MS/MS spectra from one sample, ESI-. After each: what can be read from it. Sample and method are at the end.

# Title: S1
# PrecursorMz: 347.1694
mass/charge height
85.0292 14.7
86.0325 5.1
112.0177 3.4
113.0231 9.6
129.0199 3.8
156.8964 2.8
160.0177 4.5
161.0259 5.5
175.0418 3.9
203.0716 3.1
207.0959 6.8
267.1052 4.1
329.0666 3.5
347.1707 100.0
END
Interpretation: No formula scored well. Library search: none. Retention time: 218 s. Energy setting: 15.

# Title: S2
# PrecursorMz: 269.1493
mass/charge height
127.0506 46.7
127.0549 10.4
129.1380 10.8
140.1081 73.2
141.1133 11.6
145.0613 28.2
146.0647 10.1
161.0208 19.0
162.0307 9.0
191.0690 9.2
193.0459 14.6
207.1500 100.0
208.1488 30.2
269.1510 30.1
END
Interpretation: Neutral losses: C5H7NO3 to 140.1081. C13H21N2O4-; most likely C13H22N2O4 as [M-H]-. No structure assigned. This scan alone may not settle the call. Retention time: 222 s. Energy setting: 15.

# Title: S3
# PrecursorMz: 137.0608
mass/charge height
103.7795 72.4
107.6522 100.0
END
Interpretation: Ion formula C8H9O2-; adduct and structure open. May be an in-source fragment. Much of the strong signal is not assigned to this ion. Retention time: 240 s. Energy setting: 15.

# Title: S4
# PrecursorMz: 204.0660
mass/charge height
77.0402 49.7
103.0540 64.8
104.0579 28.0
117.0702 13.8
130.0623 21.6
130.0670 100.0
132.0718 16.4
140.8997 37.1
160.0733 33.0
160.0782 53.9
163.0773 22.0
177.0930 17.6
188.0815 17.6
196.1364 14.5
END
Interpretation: Neutral losses: C2H2O3 to 130.0670. Fragment formulas: 160.0782 C10H10NO-, 130.0670 C9H8N-, 117.0702 C9H9-, 77.0402 C6H5-. Ion formula C11H10NO3-; adduct and structure open. Retention time: 242 s. Energy setting: 15.

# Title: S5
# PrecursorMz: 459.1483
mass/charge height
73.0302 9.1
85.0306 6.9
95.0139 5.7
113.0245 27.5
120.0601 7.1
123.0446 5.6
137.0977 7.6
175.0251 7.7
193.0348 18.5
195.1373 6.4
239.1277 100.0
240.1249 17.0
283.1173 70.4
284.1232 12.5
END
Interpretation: Neutral losses: C6H8O6 to 283.1173. Ion formula probably C20H27O12-. This scan alone may not settle the call. Retention time: 239 s. Energy setting: 15.

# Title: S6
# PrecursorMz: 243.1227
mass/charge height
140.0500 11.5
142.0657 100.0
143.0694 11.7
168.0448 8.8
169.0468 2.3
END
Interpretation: Ion formula C12H19O5-; adduct and structure open. This scan alone may not settle the call. Much of the strong signal is not assigned to this ion. The spectrum may be mixed. Retention time: 226 s. Energy setting: 15.

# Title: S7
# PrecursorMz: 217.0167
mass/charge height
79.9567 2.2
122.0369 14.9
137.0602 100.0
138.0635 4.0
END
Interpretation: Neutral losses: SO3 to 137.0602. C8H9O5S-; most likely C8H10O5S as [M-H]-. No structure assigned. Retention time: 234 s. Energy setting: 15.
Possible structures for C8H10O5S [M-H]- (probability): 2-methoxy-4-methylphenol sulfate, COc1cc(C)ccc1OS(=O)(=O)O: 0.39 | not listed: 0.61

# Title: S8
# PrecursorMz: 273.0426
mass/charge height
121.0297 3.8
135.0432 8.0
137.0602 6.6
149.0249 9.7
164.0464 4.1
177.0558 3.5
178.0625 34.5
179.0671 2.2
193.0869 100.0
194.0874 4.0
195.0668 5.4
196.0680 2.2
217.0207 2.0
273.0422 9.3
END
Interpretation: Neutral losses: SO3 to 193.0869. Peaks explained: 193.0869 C11H13O3-, 149.0249 C8H5O3-, 137.0602 C8H9O2-. C11H13O6S-; most likely C11H14O6S as [M-H]-. No structure assigned. Retention time: 236 s. Energy setting: 15.

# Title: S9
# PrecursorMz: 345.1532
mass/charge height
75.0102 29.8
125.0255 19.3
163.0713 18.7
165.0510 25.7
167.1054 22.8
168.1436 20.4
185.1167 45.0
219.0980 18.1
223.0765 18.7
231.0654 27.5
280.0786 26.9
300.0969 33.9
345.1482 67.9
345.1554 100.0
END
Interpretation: Ion formula probably C16H25O8-. This scan alone may not settle the call. Retention time: 223 s. Energy setting: 15.

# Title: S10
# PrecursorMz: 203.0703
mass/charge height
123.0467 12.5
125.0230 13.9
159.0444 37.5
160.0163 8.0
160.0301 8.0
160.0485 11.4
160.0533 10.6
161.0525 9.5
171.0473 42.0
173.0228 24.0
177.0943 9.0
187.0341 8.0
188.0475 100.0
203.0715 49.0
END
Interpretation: Neutral losses: C6H6 to 125.0230. Ion formula probably C12H11O3-. Retention time: 226 s. Energy setting: 15.

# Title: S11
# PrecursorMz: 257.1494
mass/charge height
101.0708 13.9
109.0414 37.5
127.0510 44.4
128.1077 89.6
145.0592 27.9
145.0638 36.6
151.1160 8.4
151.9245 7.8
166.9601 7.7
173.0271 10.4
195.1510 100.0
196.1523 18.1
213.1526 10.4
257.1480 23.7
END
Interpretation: Neutral losses: C5H7NO3 to 128.1077. Ion formula probably C12H21N2O4-. Class: Carboxylic acids and derivatives. Retention time: 225 s. Energy setting: 15.
Possible structures for C12H22N2O4 [M-H]- (probability): Gln-C7:0, CCCCCCC(=O)NC(CCC(N)=O)C(=O)O: 0.21 | 5-amino-2-(2,4-dimethylpentanoylamino)-5-oxopentanoic acid, CC(C)CC(C)C(=O)NC(CCC(N)=O)C(=O)O: 0.07 | 4-methylhexanoylglutamine, CCC(C)CCC(=O)NC(CCC(N)=O)C(=O)O: 0.06 | not listed: 0.66

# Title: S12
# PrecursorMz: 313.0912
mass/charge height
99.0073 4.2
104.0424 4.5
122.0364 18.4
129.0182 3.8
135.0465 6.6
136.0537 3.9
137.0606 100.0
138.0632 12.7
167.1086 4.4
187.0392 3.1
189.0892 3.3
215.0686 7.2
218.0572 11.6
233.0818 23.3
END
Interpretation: Neutral losses: C6H8O6 to 137.0606. Ion formula probably C14H17O8-. This scan alone may not settle the call. Retention time: 217 s. Energy setting: 15.

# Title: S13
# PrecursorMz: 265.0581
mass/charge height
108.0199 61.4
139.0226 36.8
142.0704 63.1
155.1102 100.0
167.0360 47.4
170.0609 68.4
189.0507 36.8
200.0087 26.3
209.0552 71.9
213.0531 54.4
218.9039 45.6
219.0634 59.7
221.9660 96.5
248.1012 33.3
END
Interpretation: Ion formula C13H10N2NaO3-; adduct and structure open. Another ion of the same compound would help confirm this. Much of the strong signal is not assigned to this ion. The spectrum may be mixed. Retention time: 227 s. Energy setting: 15.

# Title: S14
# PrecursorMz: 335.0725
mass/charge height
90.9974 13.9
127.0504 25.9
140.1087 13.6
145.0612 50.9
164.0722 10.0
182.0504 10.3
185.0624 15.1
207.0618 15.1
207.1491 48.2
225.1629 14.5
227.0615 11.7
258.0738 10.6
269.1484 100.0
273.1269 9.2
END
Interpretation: Ion formula probably C14H16NaO8-. Another ion of the same compound would help confirm this. Much of the strong signal is not assigned to this ion. Retention time: 221 s. Energy setting: 15.

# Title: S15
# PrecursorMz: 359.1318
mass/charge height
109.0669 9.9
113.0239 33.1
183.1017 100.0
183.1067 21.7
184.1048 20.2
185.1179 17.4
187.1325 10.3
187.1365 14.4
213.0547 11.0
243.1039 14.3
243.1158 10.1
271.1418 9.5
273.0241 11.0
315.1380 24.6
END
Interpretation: Neutral losses: C6H8O6 to 183.1017. Ion formula probably C16H23O9-. This scan alone may not settle the call. Retention time: 246 s. Energy setting: 15.

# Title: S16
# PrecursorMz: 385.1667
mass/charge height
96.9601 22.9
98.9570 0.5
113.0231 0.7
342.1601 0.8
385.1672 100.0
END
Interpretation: C19H29O6S-; most likely C19H30O6S as [M-H]-. No structure assigned. Class: Steroids and steroid derivatives. This scan alone may not settle the call. Retention time: 230 s. Energy setting: 15.
Possible structures for C19H30O6S [M-H]- (probability): CC12CCC(OS(=O)(=O)O)CC1=CCC1C2CCC2(C)C(O)C(O)CC12: 0.09 | CC12CCC3C(CCC4C(O)C(OS(=O)(=O)O)CCC43C)C1CCC2=O: 0.07 | 11-beta-Hydroxyandrosterone-3-sulfate, CC12CC(O)C3C(CCC4CC(OS(=O)(=O)O)CCC43C)C1CCC2=O: 0.07 | CC12CCC(O)CC1=CC(O)C1C2CCC2(C)C(OS(=O)(=O)O)CCC12: 0.03 | not listed: 0.74

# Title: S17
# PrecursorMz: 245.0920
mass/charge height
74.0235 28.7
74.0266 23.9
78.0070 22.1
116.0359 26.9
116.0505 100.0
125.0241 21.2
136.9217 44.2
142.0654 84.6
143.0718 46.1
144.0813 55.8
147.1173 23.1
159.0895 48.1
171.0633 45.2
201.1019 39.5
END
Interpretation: Neutral losses: CO2 to 201.1019, C5H7NO3 to 116.0505. C13H13N2O3-; most likely C13H14N2O3 as [M-H]-. No structure assigned. Retention time: 235 s. Energy setting: 15.

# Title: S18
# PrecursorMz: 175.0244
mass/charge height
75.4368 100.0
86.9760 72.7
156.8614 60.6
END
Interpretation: Ion formula probably C6H7O6-. May be an in-source fragment. Much of the strong signal is not assigned to this ion. The spectrum may be mixed. Retention time: 228 s. Energy setting: 15.

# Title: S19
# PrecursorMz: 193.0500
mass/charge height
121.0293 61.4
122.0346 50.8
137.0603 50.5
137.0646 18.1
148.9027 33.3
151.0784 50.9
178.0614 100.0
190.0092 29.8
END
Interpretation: Ion formula C10H9O4-; adduct and structure open. This scan alone may not settle the call. Much of the strong signal is not assigned to this ion. The spectrum may be mixed. Retention time: 235 s. Energy setting: 15.

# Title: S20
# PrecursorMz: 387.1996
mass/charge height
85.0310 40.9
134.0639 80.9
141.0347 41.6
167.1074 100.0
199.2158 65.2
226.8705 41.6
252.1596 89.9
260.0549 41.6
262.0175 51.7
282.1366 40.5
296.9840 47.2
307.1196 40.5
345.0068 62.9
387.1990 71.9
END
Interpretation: Ion formula probably C19H31O8-. This scan alone may not settle the call. Much of the strong signal is not assigned to this ion. Retention time: 224 s. Energy setting: 15.

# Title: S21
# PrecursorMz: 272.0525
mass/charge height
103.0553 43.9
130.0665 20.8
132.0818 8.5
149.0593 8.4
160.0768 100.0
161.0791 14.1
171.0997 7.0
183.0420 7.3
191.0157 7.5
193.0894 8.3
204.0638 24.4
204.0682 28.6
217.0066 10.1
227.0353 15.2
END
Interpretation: No formula scored well. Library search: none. Retention time: 244 s. Energy setting: 15.

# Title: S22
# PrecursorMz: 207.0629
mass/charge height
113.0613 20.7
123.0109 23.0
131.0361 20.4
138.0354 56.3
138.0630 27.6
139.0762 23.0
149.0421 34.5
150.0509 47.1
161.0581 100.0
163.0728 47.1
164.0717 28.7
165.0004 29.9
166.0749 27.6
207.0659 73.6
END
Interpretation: Neutral losses: CO2 to 163.0728, CH2O2 to 161.0581. No formula scored well. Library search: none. Retention time: 222 s. Energy setting: 15.

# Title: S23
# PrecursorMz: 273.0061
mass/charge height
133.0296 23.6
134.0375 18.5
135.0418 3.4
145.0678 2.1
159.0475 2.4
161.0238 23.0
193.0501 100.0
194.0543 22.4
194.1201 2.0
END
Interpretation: Neutral losses: SO3 to 193.0501. C10H9O7S-; most likely C10H10O7S as [M-H]-. No structure assigned. This scan alone may not settle the call. Retention time: 218 s. Energy setting: 15.
Possible structures for C10H10O7S [M-H]- (probability): ferulic acid 4-sulfate, COc1cc(C=CC(=O)O)ccc1OS(=O)(=O)O: 0.05 | methyl 3-(4-hydroxy-3-sulfooxyphenyl)prop-2-enoate, COC(=O)C=Cc1ccc(O)c(OS(=O)(=O)O)c1: 0.05 | not listed: 0.90

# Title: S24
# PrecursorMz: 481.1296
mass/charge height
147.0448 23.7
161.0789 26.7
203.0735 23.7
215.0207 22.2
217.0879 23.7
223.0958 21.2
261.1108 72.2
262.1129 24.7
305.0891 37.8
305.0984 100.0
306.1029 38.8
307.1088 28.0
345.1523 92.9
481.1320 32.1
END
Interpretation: Neutral losses: C6H8O6 to 305.0984. Ion formula probably C20H26NaO12-. Another ion of the same compound would help confirm this. Retention time: 241 s. Energy setting: 15.

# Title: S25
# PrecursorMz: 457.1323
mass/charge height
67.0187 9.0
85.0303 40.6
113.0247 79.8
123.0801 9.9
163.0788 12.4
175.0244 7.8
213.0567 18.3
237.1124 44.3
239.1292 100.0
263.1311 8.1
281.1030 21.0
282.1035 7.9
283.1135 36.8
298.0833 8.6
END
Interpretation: Neutral losses: C6H8O6 to 281.1030. Ion formula probably C20H25O12-. Another ion of the same compound would help confirm this. Retention time: 244 s. Energy setting: 15.

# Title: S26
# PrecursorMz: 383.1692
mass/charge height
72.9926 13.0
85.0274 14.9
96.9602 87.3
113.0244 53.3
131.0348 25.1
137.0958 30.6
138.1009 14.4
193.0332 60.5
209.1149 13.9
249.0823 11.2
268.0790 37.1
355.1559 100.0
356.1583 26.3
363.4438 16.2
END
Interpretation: No formula scored well. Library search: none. Retention time: 234 s. Energy setting: 15.

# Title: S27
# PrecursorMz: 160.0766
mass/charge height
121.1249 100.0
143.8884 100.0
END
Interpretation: Ion formula probably C10H10NO-. This scan alone may not settle the call. Much of the strong signal is not assigned to this ion. Retention time: 243 s. Energy setting: 15.

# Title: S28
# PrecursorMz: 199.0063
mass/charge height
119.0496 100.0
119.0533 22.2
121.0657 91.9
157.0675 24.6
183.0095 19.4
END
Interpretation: Neutral losses: SO3 to 119.0496. Ion formula probably C8H7O4S-. This scan alone may not settle the call. Much of the strong signal is not assigned to this ion. Retention time: 232 s. Energy setting: 15.

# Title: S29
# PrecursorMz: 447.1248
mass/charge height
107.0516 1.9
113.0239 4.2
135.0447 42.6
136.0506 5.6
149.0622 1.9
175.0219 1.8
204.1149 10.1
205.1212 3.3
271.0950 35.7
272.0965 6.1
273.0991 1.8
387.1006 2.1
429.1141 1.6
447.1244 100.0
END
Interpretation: Neutral losses: C6H8O6 to 271.0950. C20H24NaO10-; most likely C20H26O10 as [M+Na-2H]-. No structure assigned. Another ion of the same compound would help confirm this. Retention time: 246 s. Energy setting: 15.

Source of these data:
Instrument: Waters SYNAPT G2-S
